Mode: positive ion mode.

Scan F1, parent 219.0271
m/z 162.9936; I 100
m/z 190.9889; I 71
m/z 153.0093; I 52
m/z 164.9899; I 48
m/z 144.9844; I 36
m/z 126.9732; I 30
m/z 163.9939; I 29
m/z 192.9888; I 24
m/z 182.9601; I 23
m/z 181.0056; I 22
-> Unknown. Elutes at 0.3 min.

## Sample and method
Species: Mus musculus
MS platform: impact
Run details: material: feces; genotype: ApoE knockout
Study: ApoE-Knockout Mice Hypoxia Antibiotics
